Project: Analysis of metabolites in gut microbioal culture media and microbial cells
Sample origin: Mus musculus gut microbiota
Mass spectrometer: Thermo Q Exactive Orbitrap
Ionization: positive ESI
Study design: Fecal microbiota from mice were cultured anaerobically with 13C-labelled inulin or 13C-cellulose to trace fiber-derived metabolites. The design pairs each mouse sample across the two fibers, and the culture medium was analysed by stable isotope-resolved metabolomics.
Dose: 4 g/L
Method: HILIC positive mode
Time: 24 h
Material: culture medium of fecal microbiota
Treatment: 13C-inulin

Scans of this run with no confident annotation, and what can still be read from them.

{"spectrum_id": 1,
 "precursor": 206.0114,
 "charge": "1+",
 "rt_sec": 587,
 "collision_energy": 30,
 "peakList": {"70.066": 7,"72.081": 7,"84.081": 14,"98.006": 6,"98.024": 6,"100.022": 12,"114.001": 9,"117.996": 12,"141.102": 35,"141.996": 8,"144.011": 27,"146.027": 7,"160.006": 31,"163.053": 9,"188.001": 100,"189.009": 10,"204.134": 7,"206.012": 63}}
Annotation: C6H8NO5S+; most likely C6H7NO5S as [M+H]+. No structure assigned. (p = 0.82).
Peaks:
  70.066 C4H8N+ loss of C2O5S
  98.006 C4H4NS+ loss of C2H4O5
  98.024 C4H4NO2+ loss of C2H4O3S
  100.022 C4H6NS+ loss of C2H2O5
  114.001 C4H4NOS+ loss of C2H4O4
  117.996 C3H4NO2S+ loss of C3H4O3
  141.996 C5H4NO2S+ loss of CH2O2 + H2O
  144.011 C5H6NO2S+ loss of CH2O3
  160.006 C5H6NO3S+ loss of CH2O2
  188.001 C6H6NO4S+ loss of H2O
  206.012 precursor
Chance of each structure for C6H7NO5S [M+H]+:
  O=C(O)C1=NC(C(=O)O)CS(=O)C1 (in silico): 0.20
  not listed: 0.80

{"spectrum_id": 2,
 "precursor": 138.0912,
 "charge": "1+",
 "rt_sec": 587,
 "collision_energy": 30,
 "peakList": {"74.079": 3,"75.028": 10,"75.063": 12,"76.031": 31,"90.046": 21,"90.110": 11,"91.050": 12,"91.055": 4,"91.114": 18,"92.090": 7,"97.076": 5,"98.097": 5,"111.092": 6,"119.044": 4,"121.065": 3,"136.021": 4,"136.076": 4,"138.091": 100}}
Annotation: C8H12NO+; most likely C8H11NO as [M+H]+. No structure assigned.

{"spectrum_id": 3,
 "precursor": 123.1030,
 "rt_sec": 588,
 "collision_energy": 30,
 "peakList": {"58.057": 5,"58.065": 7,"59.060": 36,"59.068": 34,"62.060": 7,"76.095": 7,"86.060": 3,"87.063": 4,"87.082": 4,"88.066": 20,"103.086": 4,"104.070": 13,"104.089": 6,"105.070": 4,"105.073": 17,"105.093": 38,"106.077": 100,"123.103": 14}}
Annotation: Neutral losses: NH3 to 106.077, H2O to 105.093, H2O + NH3 to 88.066. Low-mass fragments fit 58.065 C3H8N+. Formula: undetermined. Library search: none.

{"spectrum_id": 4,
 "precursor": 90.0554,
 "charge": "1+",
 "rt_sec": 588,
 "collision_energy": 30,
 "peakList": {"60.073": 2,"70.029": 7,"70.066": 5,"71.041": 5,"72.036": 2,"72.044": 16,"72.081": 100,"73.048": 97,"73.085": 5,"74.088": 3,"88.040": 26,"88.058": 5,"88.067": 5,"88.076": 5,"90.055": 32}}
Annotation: Neutral losses: H2O to 72.044. Low-mass fragments fit 88.040 C3H6NO2+, 72.044 C3H6NO+. Formula: undetermined. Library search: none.

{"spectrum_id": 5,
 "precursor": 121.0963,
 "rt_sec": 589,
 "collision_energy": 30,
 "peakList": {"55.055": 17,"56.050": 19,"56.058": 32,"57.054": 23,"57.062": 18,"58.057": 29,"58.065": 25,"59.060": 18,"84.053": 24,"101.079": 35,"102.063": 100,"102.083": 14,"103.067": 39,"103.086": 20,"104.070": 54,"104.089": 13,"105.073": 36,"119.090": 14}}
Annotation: Neutral losses: NH3 to 104.070, H2O to 103.086. Low-mass fragments fit 104.070 C4H10NO2+, 103.086 C4H11N2O+, 59.060 C2H7N2+, 58.065 C3H8N+. Formula: undetermined. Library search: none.

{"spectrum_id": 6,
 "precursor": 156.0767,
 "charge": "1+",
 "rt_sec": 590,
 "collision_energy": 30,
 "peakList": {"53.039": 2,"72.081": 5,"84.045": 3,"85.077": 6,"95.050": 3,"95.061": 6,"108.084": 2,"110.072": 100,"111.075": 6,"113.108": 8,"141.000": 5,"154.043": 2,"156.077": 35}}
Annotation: Likely histidine, NC(Cc1c[nH]cn1)C(=O)O (C6H9N3O2, [M+H]+). (p = 0.89).
Peaks:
  72.081 C4H10N+ loss of C2N2O2
  85.077 C4H9N2+ loss of C2HNO2
  95.061 C5H7N2+ loss of CH3NO2
  110.072 C5H8N3+ histidine immonium
  156.077 precursor
Chance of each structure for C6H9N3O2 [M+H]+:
  histidine, NC(Cc1c[nH]cn1)C(=O)O: 0.89
  not listed: 0.11

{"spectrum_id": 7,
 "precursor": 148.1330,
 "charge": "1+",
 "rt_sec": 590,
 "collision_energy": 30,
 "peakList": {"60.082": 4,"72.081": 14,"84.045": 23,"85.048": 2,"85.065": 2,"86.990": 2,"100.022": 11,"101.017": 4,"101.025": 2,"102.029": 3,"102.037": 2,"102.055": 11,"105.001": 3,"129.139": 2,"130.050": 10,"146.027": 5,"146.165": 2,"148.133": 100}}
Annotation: C7H18NO2+; most likely C7H17NO2 as [M+H]+. No structure assigned.

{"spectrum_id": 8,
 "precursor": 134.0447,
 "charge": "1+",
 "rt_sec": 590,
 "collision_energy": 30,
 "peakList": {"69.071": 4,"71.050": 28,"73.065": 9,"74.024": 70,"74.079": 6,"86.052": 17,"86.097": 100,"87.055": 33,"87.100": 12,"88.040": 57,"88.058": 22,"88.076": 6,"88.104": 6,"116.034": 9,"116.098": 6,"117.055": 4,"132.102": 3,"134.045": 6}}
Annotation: Ion formula probably C4H8NO4+. The call may need more than this one scan. Some main peaks are unassigned, so the spectrum may be mixed.

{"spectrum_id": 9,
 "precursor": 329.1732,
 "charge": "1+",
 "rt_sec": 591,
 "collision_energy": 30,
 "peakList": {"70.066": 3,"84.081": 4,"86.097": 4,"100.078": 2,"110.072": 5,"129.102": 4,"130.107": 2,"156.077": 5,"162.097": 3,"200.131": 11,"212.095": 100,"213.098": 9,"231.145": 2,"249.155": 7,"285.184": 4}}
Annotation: Neutral losses: C5H7NO3 to 200.131. Candidate ion formulas, none certain: C14H26N4O3P+, score 0.26. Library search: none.

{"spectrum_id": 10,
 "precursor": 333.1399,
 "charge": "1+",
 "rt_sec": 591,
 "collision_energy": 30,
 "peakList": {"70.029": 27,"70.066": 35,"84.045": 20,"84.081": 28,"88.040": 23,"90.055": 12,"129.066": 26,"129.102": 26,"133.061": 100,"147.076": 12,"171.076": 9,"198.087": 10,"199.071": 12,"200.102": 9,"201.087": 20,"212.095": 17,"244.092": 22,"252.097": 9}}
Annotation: Ion formula probably C12H21N4O7+. (p = 0.59).
Peaks:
  70.029 C3H4NO+
  70.066 C4H8N+
  84.045 C4H6NO+
  84.081 C5H10N+
  88.040 C3H6NO2+
  90.055 C3H8NO2+
  129.066 C5H9N2O2+
  129.102 C6H13N2O+
  133.061 C4H9N2O3+
  147.076 C5H11N2O3+ loss of C7H10N2O4
  171.076 C7H11N2O3+ loss of C5H10N2O4
  198.087 C8H12N3O3+ loss of C4H9NO4
  199.071 C8H11N2O4+ loss of C4H10N2O3
  200.102 C8H14N3O3+ loss of C4H7NO4
  201.087 C8H13N2O4+ loss of C4H8N2O3
  244.092 C9H14N3O5+ loss of C3H7NO2
  252.097 C11H14N3O4+ loss of CH7NO3
Chance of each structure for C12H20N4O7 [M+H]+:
  Ala-Glu-Asn, CC(N)C(=O)NC(CCC(=O)O)C(=O)NC(CC(N)=O)C(=O)O: 0.10
  Asp-Gln-Ala, CC(NC(=O)C(CCC(N)=O)NC(=O)C(N)CC(=O)O)C(=O)O: 0.08
  not listed: 0.82

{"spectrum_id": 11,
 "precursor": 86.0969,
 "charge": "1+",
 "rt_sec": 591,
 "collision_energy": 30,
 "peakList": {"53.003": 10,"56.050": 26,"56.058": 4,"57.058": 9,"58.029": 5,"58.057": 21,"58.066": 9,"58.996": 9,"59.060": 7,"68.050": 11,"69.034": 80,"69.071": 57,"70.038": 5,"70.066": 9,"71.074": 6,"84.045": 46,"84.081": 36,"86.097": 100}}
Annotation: C5H12N+; most likely C5H11N as [M+H]+. No structure assigned.

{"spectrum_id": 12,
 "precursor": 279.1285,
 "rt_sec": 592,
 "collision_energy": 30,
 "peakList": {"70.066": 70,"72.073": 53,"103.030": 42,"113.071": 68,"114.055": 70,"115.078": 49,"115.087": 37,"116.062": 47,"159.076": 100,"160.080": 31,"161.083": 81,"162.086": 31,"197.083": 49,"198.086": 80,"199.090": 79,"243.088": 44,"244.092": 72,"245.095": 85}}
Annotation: Neutral losses: H2O + NH3 to 244.092. Low-mass fragments fit 159.076 C6H11N2O3+, 115.087 C5H11N2O+, 114.055 C5H8NO2+, 113.071 C5H9N2O+, 70.066 C4H8N+. Formula: undetermined. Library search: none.

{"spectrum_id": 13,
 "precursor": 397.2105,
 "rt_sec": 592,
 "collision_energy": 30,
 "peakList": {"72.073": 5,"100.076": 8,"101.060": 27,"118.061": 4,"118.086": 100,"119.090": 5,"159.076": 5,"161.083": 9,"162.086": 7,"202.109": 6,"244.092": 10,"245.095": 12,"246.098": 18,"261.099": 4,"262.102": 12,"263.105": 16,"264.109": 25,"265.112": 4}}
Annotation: Low-mass fragments fit 159.076 C6H11N2O3+, 118.086 C5H12NO2+, 101.060 C5H9O2+, 100.076 C5H10NO+. Formula: undetermined. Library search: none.

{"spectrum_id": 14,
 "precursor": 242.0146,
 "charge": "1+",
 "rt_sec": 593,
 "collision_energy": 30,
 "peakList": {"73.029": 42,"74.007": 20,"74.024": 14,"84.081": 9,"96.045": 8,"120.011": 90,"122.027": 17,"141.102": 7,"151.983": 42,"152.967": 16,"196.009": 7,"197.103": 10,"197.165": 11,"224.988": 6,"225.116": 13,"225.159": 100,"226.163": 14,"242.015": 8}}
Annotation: Composition C6H12NO5S2+; not identified further. Likely class: Carboxylic acids and derivatives. (p = 1.00).
Peaks:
  73.029 C3H5O2+ loss of C3H7NO3S2
  74.007 C2H4NS+ loss of C4H8O5S
  74.024 C2H4NO2+ loss of C4H8O3S2
  84.081 C5H10N+ loss of CH2O5S2
  96.045 C5H6NO+ loss of CH6O4S2
  120.011 C3H6NO2S+ loss of C3H6O3S
  122.027 C3H8NO2S+ loss of C3H4O3S
  151.983 C3H6NO2S2+ loss of C3H6O3
  152.967 C3H5O3S2+ loss of C3H7NO2
  196.009 C5H10NO3S2+ loss of CH2O2
  224.988 C6H9O5S2+ loss of NH3
  242.015 precursor

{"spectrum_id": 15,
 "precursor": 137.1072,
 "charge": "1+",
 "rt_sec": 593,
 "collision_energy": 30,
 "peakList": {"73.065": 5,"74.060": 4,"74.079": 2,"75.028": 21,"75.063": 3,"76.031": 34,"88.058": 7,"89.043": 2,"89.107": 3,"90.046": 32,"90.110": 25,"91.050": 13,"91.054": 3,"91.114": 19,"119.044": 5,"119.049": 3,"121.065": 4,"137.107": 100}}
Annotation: Low-mass fragments fit 91.054 C7H7+. Formula: undetermined. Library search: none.

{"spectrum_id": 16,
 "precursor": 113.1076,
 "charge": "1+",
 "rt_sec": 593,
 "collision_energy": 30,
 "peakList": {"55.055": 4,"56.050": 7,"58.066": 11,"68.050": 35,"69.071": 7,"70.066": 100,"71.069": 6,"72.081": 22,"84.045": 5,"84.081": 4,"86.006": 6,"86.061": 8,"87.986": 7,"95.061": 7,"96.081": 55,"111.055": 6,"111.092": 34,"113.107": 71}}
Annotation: C6H13N2+; most likely C6H12N2 as [M+H]+. No structure assigned. (p = 0.86).
Peaks:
  56.050 C3H6N+ loss of C3H7N
  58.066 C3H8N+ loss of C3H5N
  68.050 C4H6N+ loss of C2H7N
  69.071 C5H9+ loss of CH4N2
  70.066 C4H8N+ loss of C2H5N
  72.081 C4H10N+ loss of C2H3N
  84.081 C5H10N+ loss of CH3N
  96.081 C6H10N+ loss of NH3
  113.107 precursor

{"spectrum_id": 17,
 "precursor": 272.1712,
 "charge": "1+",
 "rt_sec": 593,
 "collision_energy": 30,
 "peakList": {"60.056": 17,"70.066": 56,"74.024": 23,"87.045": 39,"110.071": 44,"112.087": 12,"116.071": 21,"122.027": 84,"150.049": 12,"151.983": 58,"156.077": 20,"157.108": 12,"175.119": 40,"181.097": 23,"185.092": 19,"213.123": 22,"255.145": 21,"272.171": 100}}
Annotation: C11H22N5O3+; most likely C11H21N5O3 as [M+H]+. No structure assigned. Likely class: Carboxylic acids and derivatives. (p = 0.96).
Peaks:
  70.066 C4H8N+
  74.024 C2H4NO2+ loss of C9H18N4O
  87.045 C4H7O2+ loss of C7H15N5O
  110.071 C5H8N3+ loss of C6H14N2O3
  112.087 C5H10N3+ loss of C6H12N2O3
  116.071 C5H10NO2+ loss of C6H12N4O
  156.077 C6H10N3O2+ loss of C5H12N2O
  157.108 C6H13N4O+ loss of C5H9NO2
  175.119 C6H15N4O2+ loss of C5H7NO
  181.097 C9H13N2O2+ loss of C2H9N3O
  185.092 C8H13N2O3+ loss of C3H9N3
  213.123 C10H17N2O3+ loss of CH5N3
  255.145 C11H19N4O3+ loss of NH3
  272.171 precursor

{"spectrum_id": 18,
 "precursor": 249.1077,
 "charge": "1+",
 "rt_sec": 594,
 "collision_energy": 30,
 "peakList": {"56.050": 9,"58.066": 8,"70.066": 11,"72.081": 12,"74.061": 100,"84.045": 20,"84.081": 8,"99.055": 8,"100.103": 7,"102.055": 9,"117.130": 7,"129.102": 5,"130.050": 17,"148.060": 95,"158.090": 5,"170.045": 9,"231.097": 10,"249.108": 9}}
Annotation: [M+H]+ of C9H16N2O6; a weak lead is Thr-Glu, CC(O)C(N)C(=O)NC(CCC(=O)O)C(=O)O or something close to it. (p = 0.50).
Peaks:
  56.050 C3H6N+ loss of C6H11NO6
  58.066 C3H8N+ loss of C6H9NO6
  70.066 C4H8N+ loss of C5H9NO6
  72.081 C4H10N+ loss of C5H7NO6
  74.061 C3H8NO+ loss of C6H9NO5
  84.045 C4H6NO+ loss of C5H11NO5
  84.081 C5H10N+ loss of C4H7NO6
  99.055 C4H7N2O+ loss of C5H10O5
  102.055 C4H8NO2+ loss of C5H9NO4
  129.102 C6H13N2O+ loss of C3H4O5
  130.050 C5H8NO3+ loss of C4H9NO3
  148.060 C5H10NO4+ loss of C4H7NO2
  170.045 C7H8NO4+ loss of C2H9NO2
  231.097 C9H15N2O5+ loss of H2O
  249.108 precursor
Chance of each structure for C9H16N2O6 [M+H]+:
  Thr-Glu, CC(O)C(N)C(=O)NC(CCC(=O)O)C(=O)O: 0.50
  not listed: 0.50

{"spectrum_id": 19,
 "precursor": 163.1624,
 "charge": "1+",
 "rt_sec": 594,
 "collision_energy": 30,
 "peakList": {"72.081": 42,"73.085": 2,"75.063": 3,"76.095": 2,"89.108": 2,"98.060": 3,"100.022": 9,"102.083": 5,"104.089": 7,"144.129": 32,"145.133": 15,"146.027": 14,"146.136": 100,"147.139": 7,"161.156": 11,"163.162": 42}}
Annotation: Neutral losses: NH3 to 146.136. Formula: undetermined. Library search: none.

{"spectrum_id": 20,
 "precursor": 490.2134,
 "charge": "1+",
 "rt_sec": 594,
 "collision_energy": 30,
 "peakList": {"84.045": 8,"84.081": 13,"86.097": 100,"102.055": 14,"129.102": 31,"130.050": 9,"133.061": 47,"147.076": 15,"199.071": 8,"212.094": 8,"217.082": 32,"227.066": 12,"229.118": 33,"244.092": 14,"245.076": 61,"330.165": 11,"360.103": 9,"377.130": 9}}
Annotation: Likely magnesium adduct ion: MgC18H34N4O10+. (p = 0.54)

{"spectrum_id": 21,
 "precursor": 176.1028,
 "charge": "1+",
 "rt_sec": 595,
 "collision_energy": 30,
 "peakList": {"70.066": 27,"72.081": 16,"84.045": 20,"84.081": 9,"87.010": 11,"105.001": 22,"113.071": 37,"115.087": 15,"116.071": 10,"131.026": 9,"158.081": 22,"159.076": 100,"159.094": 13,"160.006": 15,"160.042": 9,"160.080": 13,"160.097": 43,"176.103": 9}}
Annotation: [M+H]+ of C6H13N3O3; a weak lead is Citrulline, NC(=O)NCCCC(N)C(=O)O or something close to it. (p = 0.62) The spectrum may be mixed.
Peaks:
  70.066 C4H8N+ loss of C2H6N2O3
  72.081 C4H10N+ loss of C2H4N2O3
  84.045 C4H6NO+ loss of C2H8N2O2
  84.081 C5H10N+ loss of CH4N2O3
  113.071 C5H9N2O+ loss of CH5NO2
  115.087 C5H11N2O+ loss of CH3NO2
  116.071 C5H10NO2+ loss of CH4N2O
  159.076 C6H11N2O3+ loss of NH3
  176.103 precursor
Chance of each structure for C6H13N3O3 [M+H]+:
  Citrulline, NC(=O)NCCCC(N)C(=O)O: 0.25
  not listed: 0.75

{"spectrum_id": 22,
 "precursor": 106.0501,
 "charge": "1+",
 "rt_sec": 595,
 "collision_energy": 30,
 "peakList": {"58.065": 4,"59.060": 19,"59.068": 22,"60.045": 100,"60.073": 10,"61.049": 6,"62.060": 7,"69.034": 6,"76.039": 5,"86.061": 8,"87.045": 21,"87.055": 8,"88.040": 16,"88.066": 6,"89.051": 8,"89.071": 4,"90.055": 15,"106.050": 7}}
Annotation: [M+H]+ of C3H7NO3; best candidate, uncertain: SERINE, NC(CO)C(=O)O. The call may need more than this one scan. (p = 0.56).
Peaks:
  60.045 C2H6NO+ loss of CH2O2
  62.060 C2H8NO+ loss of CO2
  76.039 C2H6NO2+ loss of CH2O
  88.040 C3H6NO2+ loss of H2O
  106.050 precursor
Chance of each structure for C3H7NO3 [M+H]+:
  SERINE, NC(CO)C(=O)O: 0.56
  not listed: 0.44

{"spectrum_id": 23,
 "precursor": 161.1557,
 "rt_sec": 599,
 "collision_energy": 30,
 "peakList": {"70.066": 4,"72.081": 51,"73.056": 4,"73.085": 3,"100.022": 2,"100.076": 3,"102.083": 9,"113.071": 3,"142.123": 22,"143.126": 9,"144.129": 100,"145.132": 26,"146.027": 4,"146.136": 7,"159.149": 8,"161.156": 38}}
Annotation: Composition C8H19N2O+; not identified further. The selected precursor is its M+2 isotope peak.

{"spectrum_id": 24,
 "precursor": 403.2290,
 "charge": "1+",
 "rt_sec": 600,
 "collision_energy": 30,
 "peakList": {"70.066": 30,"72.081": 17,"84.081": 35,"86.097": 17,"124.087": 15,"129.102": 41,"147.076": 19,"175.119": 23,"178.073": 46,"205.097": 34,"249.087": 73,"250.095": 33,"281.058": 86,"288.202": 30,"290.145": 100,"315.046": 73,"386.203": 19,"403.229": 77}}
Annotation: Ion formula probably C16H31N6O6+. The call may need more than this one scan. (p = 0.63).
Peaks:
  70.066 C4H8N+
  72.081 C4H10N+
  84.081 C5H10N+
  86.097 C5H12N+
  124.087 C6H10N3+
  129.102 C6H13N2O+
  147.076 C5H11N2O3+
  175.119 C6H15N4O2+
  178.073 C7H8N5O+
  205.097 C11H13N2O2+ loss of C5H18N4O4
  288.202 C12H26N5O3+ loss of C4H5NO3
  290.145 C10H20N5O5+ loss of C6H11NO
  386.203 C16H28N5O6+ loss of NH3
  403.229 precursor

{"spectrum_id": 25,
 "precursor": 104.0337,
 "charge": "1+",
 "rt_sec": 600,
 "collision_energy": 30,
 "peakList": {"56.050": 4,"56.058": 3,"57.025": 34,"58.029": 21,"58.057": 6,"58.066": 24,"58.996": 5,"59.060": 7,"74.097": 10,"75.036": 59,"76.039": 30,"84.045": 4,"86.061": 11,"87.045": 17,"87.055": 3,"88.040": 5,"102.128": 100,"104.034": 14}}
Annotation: Neutral losses: CO to 76.039, CH2O2 to 58.029. Low-mass fragments fit 76.039 C2H6NO2+, 58.029 C2H4NO+. Formula: undetermined. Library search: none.
